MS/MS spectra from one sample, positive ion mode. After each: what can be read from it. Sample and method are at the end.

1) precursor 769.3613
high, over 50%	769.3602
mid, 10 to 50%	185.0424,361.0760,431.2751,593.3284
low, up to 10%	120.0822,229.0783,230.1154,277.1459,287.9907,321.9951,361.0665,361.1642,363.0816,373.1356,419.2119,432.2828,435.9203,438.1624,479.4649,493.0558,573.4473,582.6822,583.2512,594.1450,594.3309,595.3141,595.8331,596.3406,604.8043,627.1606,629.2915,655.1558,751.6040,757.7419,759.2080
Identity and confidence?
Best ion formula, uncertain: C36H58NaO16+. Estimated probability 0.59. Eluted at 398 s. Collision energy 15.
Annotated peaks: 769.3602: precursor; 629.2915: C34H45O11+; 593.3284: C30H50NaO10+; 431.2751: C24H40NaO5+; 419.2119: C16H35O12+; 373.1356: C13H25O12+; 277.1459: C16H21O4+; 185.0424: C6H10NaO5+

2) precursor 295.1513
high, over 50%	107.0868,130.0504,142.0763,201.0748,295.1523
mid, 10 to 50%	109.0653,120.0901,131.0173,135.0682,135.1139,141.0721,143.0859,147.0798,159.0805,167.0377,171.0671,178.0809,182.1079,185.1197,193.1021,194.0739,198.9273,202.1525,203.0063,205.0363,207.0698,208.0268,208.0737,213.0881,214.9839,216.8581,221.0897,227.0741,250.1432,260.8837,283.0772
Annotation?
Low-mass fragments fit 143.0859 C11H11+, 130.0504 C5H8NO3+, 107.0868 C8H11+. Formula: undetermined. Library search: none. Eluted at 402 s. Collision energy 15.

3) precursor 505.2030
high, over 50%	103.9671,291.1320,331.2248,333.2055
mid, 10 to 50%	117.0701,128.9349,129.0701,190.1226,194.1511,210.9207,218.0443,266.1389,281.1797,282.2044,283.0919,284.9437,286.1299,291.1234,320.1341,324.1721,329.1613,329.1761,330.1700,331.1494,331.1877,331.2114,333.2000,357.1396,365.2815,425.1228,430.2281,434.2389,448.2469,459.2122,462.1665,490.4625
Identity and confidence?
The ion is C24H34NaO10+. This scan alone may not settle the call. Eluted at 403 s. Collision energy 15.

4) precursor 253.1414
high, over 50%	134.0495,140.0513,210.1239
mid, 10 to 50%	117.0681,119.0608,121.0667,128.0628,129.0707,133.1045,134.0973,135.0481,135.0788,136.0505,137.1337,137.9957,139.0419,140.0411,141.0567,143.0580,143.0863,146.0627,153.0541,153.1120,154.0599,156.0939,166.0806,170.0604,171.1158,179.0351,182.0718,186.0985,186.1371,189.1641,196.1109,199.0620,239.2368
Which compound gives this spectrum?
Best ion formula, uncertain: C14H21O4+. This scan alone may not settle the call. Much of the strong signal is not assigned to this ion. Eluted at 416 s. Collision energy 15.

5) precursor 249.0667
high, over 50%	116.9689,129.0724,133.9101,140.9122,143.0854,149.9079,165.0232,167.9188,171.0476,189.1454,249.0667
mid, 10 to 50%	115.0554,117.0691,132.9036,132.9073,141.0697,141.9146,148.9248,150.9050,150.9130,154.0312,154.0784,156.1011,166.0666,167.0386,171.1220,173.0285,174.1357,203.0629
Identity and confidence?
Best ion formula, uncertain: C15H9N2O2+. This scan alone may not settle the call. Much of the strong signal is not assigned to this ion. Eluted at 428 s. Collision energy 15.

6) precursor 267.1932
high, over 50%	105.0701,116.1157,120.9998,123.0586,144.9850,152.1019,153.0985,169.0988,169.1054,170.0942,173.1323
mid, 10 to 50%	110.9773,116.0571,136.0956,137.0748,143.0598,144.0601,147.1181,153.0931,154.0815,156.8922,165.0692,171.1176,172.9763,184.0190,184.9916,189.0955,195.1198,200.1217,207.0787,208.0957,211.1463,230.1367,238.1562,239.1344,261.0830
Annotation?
Formula: undetermined. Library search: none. Eluted at 432 s. Collision energy 15.

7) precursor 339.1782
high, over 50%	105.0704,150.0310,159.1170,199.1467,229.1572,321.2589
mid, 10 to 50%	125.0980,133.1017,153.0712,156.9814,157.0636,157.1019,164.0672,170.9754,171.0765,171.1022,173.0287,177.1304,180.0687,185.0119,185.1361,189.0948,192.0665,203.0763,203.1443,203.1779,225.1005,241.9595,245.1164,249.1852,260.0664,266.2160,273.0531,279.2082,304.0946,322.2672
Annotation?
Precursor loses C6H12O6 to 159.1170. Low-mass fragments fit 159.1170 C12H15+, 157.1019 C12H13+, 133.1017 C10H13+, 105.0704 C8H9+. Formula: undetermined. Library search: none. The spectrum may be mixed. Eluted at 435 s. Collision energy 15.

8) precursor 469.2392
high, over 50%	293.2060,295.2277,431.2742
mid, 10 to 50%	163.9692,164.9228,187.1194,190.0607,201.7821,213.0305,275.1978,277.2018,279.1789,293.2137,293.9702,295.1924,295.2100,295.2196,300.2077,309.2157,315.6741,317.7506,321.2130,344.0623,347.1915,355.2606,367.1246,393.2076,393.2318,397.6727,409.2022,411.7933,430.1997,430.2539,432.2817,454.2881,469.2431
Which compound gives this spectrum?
Precursor loses C6H8O6 to 293.2060. Formula: undetermined. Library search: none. Eluted at 440 s. Collision energy 15.

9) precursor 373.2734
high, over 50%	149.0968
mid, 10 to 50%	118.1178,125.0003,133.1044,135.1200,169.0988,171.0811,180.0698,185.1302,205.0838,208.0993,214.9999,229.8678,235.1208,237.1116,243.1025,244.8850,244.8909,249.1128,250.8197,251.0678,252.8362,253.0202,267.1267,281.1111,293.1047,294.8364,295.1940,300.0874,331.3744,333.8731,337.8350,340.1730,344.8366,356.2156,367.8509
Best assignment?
Best ion formula, uncertain: C24H37O3+. Much of the strong signal is not assigned to this ion. Eluted at 444 s. Collision energy 15.

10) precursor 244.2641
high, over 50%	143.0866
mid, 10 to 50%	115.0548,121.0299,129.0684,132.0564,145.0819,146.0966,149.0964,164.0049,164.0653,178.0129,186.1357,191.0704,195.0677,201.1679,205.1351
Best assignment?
Formula: undetermined. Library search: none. Eluted at 447 s. Collision energy 15.

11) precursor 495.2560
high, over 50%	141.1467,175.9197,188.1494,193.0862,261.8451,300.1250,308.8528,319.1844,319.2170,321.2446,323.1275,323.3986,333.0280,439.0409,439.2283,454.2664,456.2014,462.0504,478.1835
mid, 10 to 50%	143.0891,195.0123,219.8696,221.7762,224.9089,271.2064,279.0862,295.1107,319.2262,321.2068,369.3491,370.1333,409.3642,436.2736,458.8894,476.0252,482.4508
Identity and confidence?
Best ion formula, uncertain: C24H40NaO9+. Another ion of the same compound would help confirm this. Much of the strong signal is not assigned to this ion. Eluted at 448 s. Collision energy 15.

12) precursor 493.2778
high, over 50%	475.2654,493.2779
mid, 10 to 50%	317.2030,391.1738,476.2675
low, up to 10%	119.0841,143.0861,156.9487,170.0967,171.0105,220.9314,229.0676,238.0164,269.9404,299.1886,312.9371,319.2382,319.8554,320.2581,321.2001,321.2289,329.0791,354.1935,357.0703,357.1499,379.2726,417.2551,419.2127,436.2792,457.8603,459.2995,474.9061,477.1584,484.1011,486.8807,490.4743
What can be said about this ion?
Precursor loses H2O to 475.2654. Low-mass fragments fit 170.0967 C12H12N+, 143.0861 C11H11+. Formula: undetermined. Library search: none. Eluted at 453 s. Collision energy 15.

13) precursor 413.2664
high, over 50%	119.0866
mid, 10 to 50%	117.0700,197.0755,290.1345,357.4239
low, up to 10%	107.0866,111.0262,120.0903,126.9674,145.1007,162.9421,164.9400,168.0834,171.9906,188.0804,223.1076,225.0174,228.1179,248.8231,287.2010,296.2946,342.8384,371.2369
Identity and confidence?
Low-mass fragments fit 119.0866 C9H11+, 117.0700 C9H9+, 107.0866 C8H11+. Formula: undetermined. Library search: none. Eluted at 469 s. Collision energy 15.

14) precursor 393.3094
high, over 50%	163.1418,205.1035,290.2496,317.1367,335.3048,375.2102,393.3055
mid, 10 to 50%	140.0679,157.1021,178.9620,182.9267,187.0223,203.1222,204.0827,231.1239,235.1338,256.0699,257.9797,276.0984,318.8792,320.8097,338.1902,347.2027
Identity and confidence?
Best ion formula, uncertain: C21H42N2NaO3+. Another ion of the same compound would help confirm this. Much of the strong signal is not assigned to this ion. Eluted at 475 s. Collision energy 15.

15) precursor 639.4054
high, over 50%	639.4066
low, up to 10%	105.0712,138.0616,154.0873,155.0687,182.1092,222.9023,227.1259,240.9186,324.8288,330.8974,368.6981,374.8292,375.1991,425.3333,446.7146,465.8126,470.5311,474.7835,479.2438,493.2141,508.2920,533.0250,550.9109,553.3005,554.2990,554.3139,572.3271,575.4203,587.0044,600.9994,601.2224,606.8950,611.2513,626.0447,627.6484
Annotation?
Best ion formula, uncertain: C35H59O10+. This scan alone may not settle the call. Eluted at 540 s. Collision energy 15.

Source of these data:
Instrument: Waters SYNAPT G2-S
